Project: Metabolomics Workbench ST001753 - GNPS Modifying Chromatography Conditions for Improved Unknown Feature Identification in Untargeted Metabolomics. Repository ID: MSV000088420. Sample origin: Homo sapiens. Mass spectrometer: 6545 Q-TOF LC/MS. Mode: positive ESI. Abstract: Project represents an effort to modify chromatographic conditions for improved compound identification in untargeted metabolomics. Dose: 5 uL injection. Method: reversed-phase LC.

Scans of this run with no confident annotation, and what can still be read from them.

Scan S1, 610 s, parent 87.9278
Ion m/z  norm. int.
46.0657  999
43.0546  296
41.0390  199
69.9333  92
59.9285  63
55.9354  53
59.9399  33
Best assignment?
No confident match or formula.

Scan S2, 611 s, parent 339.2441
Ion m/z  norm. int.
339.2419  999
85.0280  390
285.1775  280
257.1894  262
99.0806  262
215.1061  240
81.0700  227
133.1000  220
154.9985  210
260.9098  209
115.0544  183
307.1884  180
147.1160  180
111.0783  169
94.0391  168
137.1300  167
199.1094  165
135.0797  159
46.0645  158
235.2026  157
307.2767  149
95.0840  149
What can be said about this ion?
By mass alone: 115.0544 C9H7+, 85.0280 C4H5O2+, 81.0700 C6H9+, 46.0645 C2H8N+.

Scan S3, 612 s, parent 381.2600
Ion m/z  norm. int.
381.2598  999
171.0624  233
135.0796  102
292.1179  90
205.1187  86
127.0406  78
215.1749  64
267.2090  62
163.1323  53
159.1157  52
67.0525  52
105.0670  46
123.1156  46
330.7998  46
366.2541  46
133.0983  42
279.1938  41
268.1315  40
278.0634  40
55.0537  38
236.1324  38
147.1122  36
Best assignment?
By mass alone: 163.1323 C8H19O3+, 147.1122 C6H15N2O2+, 55.0537 C4H7+.

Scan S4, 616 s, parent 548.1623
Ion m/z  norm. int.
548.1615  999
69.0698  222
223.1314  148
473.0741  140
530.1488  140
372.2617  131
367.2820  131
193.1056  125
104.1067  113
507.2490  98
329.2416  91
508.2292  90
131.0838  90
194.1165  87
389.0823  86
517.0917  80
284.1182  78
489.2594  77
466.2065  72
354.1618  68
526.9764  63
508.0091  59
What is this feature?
Neutral losses: H2O to 530.1488. By mass alone: 104.1067 C5H14NO+, 69.0698 C5H9+. Formula candidates: C26H27N3NaO9+ 0.08.

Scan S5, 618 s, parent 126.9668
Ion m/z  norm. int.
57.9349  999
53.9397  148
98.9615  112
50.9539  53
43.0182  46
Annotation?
Reads as inorganic or metal-containing ion.

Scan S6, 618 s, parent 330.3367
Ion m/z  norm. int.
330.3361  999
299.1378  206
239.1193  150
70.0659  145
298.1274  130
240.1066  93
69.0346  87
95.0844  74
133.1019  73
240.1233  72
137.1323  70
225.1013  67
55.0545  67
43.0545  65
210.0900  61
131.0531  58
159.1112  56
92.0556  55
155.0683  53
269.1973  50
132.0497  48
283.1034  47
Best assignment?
Best ion formula, uncertain: C20H44NO2+.

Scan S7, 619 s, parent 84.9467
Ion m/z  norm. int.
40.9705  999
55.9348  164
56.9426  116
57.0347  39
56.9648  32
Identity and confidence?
Reads as inorganic or metal-containing ion.

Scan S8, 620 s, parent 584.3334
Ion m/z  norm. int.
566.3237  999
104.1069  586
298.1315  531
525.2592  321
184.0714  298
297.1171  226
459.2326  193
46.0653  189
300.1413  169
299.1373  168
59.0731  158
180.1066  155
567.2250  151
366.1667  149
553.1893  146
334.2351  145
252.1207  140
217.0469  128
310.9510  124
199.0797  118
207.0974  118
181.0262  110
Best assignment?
Neutral losses: H2O to 566.3237, C3H9N to 525.2592. By mass alone: 104.1069 C5H14NO+, 46.0653 C2H8N+.

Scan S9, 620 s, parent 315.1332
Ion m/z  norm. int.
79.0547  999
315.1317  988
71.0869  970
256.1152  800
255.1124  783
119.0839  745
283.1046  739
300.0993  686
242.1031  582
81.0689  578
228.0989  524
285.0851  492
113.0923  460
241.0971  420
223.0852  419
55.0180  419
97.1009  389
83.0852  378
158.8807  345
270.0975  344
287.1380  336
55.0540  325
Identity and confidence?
Neutral losses: CO to 287.1380, C2H4O2 to 255.1124. By mass alone: 97.1009 C7H13+, 83.0852 C6H11+, 79.0547 C6H7+, 55.0540 C4H7+, 55.0180 C3H3O+.

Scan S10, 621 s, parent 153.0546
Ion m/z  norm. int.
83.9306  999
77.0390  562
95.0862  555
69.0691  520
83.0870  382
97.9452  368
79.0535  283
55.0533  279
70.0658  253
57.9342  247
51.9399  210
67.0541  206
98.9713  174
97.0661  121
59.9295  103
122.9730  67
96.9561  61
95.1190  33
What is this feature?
Neutral losses: C2H2O3 to 79.0535, C3H2O3 to 67.0541. By mass alone: 77.0390 C6H5+, 67.0541 C5H7+, 55.0533 C4H7+.

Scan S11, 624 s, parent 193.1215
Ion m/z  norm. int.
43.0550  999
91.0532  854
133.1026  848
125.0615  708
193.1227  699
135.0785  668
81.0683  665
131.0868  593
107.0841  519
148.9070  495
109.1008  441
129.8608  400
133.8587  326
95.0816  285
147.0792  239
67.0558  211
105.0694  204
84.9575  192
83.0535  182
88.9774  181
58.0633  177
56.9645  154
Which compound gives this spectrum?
Best ion formula, uncertain: C12H17O2+. This spectrum alone may not be enough to confirm it.

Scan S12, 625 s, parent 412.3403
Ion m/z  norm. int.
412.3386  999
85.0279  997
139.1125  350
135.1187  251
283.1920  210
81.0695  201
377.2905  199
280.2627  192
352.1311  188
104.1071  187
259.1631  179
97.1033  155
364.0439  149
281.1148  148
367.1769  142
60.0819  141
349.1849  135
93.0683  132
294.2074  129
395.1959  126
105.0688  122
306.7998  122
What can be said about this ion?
By mass alone: 139.1125 C9H15O+, 104.1071 C5H14NO+, 85.0279 C4H5O2+, 81.0695 C6H9+, 60.0819 C3H10N+. Formula candidates: C24H46NO4+ 0.28.

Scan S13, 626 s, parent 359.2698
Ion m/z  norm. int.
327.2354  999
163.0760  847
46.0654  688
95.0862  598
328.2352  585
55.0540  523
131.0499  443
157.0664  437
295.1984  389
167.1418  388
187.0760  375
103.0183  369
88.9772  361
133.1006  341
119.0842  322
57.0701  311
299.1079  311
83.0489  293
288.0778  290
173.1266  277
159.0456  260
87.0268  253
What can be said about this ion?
By mass alone: 133.1006 C10H13+, 95.0862 C7H11+, 57.0701 C4H9+, 55.0540 C4H7+, 46.0654 C2H8N+.

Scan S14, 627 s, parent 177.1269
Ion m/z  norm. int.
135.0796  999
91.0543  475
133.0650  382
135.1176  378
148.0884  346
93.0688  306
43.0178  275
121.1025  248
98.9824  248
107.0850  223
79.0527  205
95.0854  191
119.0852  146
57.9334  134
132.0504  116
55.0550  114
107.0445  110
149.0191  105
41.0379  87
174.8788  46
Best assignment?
Ion C12H17O+, likely [M+H]+ of C12H16O; structure open.
Peaks:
41.0379: C3H5+
43.0178: C2H3O+
55.0550: C4H7+
91.0543: C7H7+ loss of C5H10O
93.0688: C7H9+ loss of C5H8O
95.0854: C7H11+ loss of C5H6O
107.0850: C8H11+ loss of C4H6O
119.0852: C9H11+ loss of C3H6O
133.0650: C9H9O+ loss of C3H8
135.0796: C9H11O+ loss of C3H6
135.1176: C10H15+ loss of C2H2O
148.0884: C10H12O+•

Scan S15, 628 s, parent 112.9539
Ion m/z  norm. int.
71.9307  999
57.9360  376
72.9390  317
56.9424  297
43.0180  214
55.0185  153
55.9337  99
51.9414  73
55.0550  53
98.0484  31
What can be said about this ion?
Reads as inorganic or metal-containing ion.

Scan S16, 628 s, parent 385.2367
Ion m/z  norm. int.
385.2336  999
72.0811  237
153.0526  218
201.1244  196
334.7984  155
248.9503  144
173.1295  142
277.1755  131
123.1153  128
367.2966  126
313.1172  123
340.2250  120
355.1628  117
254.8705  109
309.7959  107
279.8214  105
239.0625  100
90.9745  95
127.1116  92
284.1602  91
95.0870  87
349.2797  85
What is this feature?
By mass alone: 72.0811 C4H10N+.

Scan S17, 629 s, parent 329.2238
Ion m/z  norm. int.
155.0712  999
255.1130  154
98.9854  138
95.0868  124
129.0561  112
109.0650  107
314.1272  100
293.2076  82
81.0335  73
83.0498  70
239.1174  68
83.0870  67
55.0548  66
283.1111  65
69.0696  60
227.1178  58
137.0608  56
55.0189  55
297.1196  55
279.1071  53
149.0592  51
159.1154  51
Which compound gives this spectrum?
By mass alone: 83.0498 C5H7O+, 69.0696 C5H9+, 55.0548 C4H7+, 55.0189 C3H3O+.

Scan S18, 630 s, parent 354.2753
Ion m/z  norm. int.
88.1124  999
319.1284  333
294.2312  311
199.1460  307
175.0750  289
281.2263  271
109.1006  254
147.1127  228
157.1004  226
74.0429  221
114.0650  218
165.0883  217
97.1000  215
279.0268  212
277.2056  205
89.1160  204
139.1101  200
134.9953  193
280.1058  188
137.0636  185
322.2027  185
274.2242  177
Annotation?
By mass alone: 114.0650 C4H8N3O+, 109.1006 C8H13+, 97.1000 C7H13+, 88.1124 C5H14N+.

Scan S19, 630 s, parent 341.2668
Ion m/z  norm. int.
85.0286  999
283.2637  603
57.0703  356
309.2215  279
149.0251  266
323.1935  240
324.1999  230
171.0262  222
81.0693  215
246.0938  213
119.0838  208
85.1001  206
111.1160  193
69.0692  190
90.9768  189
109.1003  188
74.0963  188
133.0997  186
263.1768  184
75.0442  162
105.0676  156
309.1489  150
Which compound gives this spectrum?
By mass alone: 111.1160 C8H15+, 85.1001 C6H13+, 85.0286 C4H5O2+, 81.0693 C6H9+, 75.0442 C3H7O2+, 74.0963 C4H12N+, 69.0692 C5H9+, 57.0703 C4H9+.

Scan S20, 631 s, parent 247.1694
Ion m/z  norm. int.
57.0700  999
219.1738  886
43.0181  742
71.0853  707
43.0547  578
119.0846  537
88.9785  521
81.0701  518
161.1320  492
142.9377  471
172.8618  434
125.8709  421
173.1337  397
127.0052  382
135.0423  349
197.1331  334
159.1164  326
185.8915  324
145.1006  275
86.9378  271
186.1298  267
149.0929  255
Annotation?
Ion C16H23O2+, likely [M+H]+ of C16H22O2; structure open.
Peaks:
43.0181: C2H3O+
43.0547: C3H7+
57.0700: C4H9+
71.0853: C5H11+
81.0701: C6H9+
119.0846: C9H11+
145.1006: C11H13+
159.1164: C12H15+ loss of C4H8O2
161.1320: C12H17+ loss of C4H6O2
197.1331: C15H17+ loss of CH6O2
219.1738: C15H23O+ loss of CO

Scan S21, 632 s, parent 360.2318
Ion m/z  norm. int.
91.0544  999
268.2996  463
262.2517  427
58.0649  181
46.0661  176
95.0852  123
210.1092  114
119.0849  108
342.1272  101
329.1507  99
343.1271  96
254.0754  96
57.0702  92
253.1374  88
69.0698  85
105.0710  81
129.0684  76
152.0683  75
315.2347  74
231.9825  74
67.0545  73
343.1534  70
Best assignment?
By mass alone: 119.0849 C9H11+, 95.0852 C7H11+, 91.0544 C7H7+, 69.0698 C5H9+, 67.0545 C5H7+, 58.0649 C3H8N+, 57.0702 C4H9+, 46.0661 C2H8N+.

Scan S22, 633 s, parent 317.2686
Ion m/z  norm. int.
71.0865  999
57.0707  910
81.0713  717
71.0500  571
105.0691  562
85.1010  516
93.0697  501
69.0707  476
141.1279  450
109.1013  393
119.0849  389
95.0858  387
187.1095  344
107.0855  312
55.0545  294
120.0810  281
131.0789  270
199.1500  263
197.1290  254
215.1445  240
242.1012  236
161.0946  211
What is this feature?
By mass alone: 141.1279 C9H17O+, 120.0810 C8H10N+, 109.1013 C8H13+, 107.0855 C8H11+, 95.0858 C7H11+, 93.0697 C7H9+, 85.1010 C6H13+, 71.0865 C5H11+, 71.0500 C4H7O+, 69.0707 C5H9+, 57.0707 C4H9+, 55.0545 C4H7+.
